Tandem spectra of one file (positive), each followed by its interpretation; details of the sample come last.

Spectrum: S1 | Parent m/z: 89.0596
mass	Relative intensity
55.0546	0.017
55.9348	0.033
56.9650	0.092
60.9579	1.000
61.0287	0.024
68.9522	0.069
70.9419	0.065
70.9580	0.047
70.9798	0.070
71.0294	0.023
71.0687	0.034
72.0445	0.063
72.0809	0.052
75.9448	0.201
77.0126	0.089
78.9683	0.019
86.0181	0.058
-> Best ion formula, uncertain: C4H9O2+. This spectrum alone may not be enough to confirm it. Much of the strong signal is not assigned to this ion. Elutes at 1.2 min.

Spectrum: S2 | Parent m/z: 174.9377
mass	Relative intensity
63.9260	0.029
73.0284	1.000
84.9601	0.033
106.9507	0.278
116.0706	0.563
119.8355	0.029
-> No confident formula. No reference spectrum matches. Elutes at 1.4 min.

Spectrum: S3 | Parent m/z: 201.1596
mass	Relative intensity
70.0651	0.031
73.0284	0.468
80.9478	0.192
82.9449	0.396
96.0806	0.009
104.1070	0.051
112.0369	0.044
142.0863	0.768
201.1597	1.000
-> Likely formula C10H20N2O2 ([M+H]+, ion C10H21N2O2+). Elutes at 1.5 min.
Peak formulas, by exact mass: 73.0284 C3H5O2+ loss of C7H16N2; 104.1070 C5H14NO+ loss of C5H7NO; 142.0863 C7H12NO2+ loss of C3H9N; 201.1597 precursor

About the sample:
Organism: Homo sapiens
Preparation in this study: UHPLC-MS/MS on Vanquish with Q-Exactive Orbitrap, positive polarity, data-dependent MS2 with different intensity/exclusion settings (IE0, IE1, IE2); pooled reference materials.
Material: serum
Method: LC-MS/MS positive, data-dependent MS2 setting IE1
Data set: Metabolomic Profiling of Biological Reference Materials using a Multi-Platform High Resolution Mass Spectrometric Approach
Tags: Metabolomics, Biofluid
